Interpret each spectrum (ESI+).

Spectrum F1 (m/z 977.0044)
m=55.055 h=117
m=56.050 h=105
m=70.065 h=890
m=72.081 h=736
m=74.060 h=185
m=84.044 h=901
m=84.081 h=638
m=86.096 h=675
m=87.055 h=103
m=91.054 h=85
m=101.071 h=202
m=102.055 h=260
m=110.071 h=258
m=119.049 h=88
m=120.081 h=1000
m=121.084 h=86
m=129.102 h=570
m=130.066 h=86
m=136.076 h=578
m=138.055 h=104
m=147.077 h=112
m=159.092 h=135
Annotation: By mass alone: 159.092 C10H11N2+, 147.077 C5H11N2O3+, 138.055 C7H8NO2+, 136.076 C8H10NO+, 130.066 C9H8N+, 129.102 C6H13N2O+, 120.081 C8H10N+, 110.071 C5H8N3+, 102.055 C4H8NO2+, 101.071 C4H9N2O+, 91.054 C7H7+, 87.055 C3H7N2O+, 86.096 C5H12N+, 84.081 C5H10N+, 84.044 C4H6NO+, 74.060 C3H8NO+, 72.081 C4H10N+, 70.065 C4H8N+, 56.050 C3H6N+, 55.055 C4H7+. Commonly read as 136.076 (tyrosine immonium), 120.081 (phenylalanine immonium), 110.071 (histidine immonium), though other structures fit. Formula: undetermined. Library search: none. Retention 4.1 min.

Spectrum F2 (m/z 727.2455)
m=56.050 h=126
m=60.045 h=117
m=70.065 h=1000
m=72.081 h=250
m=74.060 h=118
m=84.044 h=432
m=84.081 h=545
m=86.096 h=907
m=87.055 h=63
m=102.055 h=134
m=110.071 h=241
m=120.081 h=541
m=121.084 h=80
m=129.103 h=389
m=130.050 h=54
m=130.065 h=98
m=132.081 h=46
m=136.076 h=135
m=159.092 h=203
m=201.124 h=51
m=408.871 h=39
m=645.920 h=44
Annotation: By mass alone: 159.092 C10H11N2+, 136.076 C8H10NO+, 130.065 C9H8N+, 130.050 C5H8NO3+, 129.103 C6H13N2O+, 120.081 C8H10N+, 110.071 C5H8N3+, 102.055 C4H8NO2+, 87.055 C3H7N2O+, 86.096 C5H12N+, 84.081 C5H10N+, 84.044 C4H6NO+, 74.060 C3H8NO+, 72.081 C4H10N+, 70.065 C4H8N+, 60.045 C2H6NO+, 56.050 C3H6N+. Commonly read as 159.092 (tryptophan immonium), 120.081 (phenylalanine immonium), 110.071 (histidine immonium), though other structures fit. Tentative formulas, best first: C34H39N4O14+ (score 0.12, explains 97%). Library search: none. Retention 4.2 min.

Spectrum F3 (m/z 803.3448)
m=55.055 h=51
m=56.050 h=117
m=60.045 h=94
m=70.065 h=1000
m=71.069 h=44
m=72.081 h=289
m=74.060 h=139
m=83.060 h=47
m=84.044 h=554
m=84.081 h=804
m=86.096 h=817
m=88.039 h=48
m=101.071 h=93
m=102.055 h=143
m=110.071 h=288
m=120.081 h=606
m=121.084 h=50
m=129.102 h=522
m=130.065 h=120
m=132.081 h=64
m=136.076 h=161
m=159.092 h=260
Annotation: By mass alone: 159.092 C10H11N2+, 136.076 C8H10NO+, 132.081 C9H10N+, 130.065 C9H8N+, 129.102 C6H13N2O+, 120.081 C8H10N+, 110.071 C5H8N3+, 102.055 C4H8NO2+, 101.071 C4H9N2O+, 86.096 C5H12N+, 84.081 C5H10N+, 84.044 C4H6NO+, 74.060 C3H8NO+, 72.081 C4H10N+, 70.065 C4H8N+, 60.045 C2H6NO+, 56.050 C3H6N+, 55.055 C4H7+. Commonly read as 159.092 (tryptophan immonium), 136.076 (tyrosine immonium), 120.081 (phenylalanine immonium), though other structures fit. Formula: undetermined. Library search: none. Retention 4.3 min.

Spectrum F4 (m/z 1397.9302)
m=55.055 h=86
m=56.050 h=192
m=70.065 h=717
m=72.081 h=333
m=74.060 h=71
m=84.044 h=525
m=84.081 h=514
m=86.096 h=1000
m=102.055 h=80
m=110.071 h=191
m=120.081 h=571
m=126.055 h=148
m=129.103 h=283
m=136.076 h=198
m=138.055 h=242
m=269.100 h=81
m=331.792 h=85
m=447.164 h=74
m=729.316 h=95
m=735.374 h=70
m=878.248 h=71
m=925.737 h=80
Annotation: By mass alone: 138.055 C7H8NO2+, 136.076 C8H10NO+, 129.103 C6H13N2O+, 126.055 C6H8NO2+, 120.081 C8H10N+, 110.071 C5H8N3+, 102.055 C4H8NO2+, 86.096 C5H12N+, 84.081 C5H10N+, 84.044 C4H6NO+, 74.060 C3H8NO+, 72.081 C4H10N+, 70.065 C4H8N+, 56.050 C3H6N+, 55.055 C4H7+. Commonly read as 136.076 (tyrosine immonium), 120.081 (phenylalanine immonium), 110.071 (histidine immonium), though other structures fit. Formula: undetermined. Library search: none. Retention 4.5 min.

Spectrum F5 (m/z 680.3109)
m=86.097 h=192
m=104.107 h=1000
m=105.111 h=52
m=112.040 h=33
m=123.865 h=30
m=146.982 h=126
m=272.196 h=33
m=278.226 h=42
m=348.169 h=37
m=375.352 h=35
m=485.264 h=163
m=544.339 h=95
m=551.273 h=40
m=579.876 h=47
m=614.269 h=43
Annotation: By mass alone: 104.107 C5H14NO+, 86.097 C5H12N+. Commonly read as 104.107 (choline), 86.097 (leucine or isoleucine immonium), though other structures fit. Formula: undetermined. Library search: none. Retention 5.4 min.

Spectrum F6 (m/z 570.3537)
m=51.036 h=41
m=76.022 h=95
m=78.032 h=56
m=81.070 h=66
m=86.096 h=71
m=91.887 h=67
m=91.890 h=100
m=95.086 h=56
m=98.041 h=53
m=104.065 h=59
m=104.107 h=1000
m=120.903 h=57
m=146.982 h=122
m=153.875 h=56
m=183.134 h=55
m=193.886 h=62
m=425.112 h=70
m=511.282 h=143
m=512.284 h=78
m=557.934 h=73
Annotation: A weak lead: LPC 20:2, C28H54NO7P, [M+Na]+. A better scan would help confirm this. Confidence 0.51. Retention 5.5 min.
Assigned peaks: m/z 78.032 C3H5NNa+; m/z 81.070 C6H9+; m/z 86.096 C5H12N+; m/z 95.086 C7H11+; m/z 104.107 C5H14NO+; m/z 146.982 C2H5NaO4P+

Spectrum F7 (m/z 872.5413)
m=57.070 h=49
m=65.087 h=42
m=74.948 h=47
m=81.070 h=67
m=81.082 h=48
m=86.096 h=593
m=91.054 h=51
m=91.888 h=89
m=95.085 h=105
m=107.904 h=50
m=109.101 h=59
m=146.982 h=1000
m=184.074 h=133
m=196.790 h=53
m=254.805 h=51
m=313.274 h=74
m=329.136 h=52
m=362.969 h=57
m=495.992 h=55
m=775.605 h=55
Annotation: Best ion formula, uncertain: C47H80NNaO10P+. Another ion of the same compound would help confirm this. Confidence 0.50. Retention 6.5 min.
Assigned peaks: m/z 57.070 C4H9+; m/z 81.070 C6H9+; m/z 86.096 C5H12N+; m/z 91.054 C7H7+; m/z 95.085 C7H11+; m/z 109.101 C8H13+; m/z 146.982 C2H5NaO4P+; m/z 313.274 C19H37O3+

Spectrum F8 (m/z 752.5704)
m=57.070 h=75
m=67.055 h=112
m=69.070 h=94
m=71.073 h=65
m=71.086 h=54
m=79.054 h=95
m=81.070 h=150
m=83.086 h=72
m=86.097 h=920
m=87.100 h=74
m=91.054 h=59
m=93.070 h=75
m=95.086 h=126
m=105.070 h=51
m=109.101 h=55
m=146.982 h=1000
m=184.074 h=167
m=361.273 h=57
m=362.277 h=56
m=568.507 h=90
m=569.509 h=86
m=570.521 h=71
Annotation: By mass alone: 109.101 C8H13+, 105.070 C8H9+, 95.086 C7H11+, 93.070 C7H9+, 91.054 C7H7+, 86.097 C5H12N+, 83.086 C6H11+, 81.070 C6H9+, 79.054 C6H7+, 71.086 C5H11+, 69.070 C5H9+, 67.055 C5H7+, 57.070 C4H9+. Formula: undetermined. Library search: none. Retention 6.6 min.

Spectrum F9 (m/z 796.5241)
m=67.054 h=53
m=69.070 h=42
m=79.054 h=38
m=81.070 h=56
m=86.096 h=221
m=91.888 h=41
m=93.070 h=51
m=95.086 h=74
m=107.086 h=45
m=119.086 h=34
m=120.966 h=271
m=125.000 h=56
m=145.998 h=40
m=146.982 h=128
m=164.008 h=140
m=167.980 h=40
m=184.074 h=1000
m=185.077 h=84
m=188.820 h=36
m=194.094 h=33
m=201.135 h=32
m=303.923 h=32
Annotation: Best ion formula, uncertain: C45H76NNaO7P+. Class: Glycerophospholipids. Another ion of the same compound would help confirm this. Confidence 0.83. Retention 7.4 min.
Assigned peaks: m/z 67.054 C5H7+; m/z 69.070 C5H9+; m/z 81.070 C6H9+; m/z 86.096 C5H12N+; m/z 93.070 C7H9+; m/z 95.086 C7H11+; m/z 107.086 C8H11+; m/z 146.982 C2H5NaO4P+; m/z 164.008 C2H8NNaO4P+

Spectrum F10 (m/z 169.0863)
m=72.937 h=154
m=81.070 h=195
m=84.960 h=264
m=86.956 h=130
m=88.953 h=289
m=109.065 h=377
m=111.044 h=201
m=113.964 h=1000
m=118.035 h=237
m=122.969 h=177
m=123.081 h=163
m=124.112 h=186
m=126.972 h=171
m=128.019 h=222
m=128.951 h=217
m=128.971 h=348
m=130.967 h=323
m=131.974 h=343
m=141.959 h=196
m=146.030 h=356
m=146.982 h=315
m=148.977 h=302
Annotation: Best ion formula, uncertain: C9H13O3+. This spectrum alone may not be enough to confirm it. Some main peaks are unassigned, so the spectrum may be mixed. Retention 8.4 min.

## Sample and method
Sample origin: Homo sapiens
Instrument: Q Exactive
Study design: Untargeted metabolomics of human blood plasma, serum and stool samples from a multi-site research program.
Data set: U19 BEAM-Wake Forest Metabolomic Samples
Tags: Serum, Plasma, Fecal
Repository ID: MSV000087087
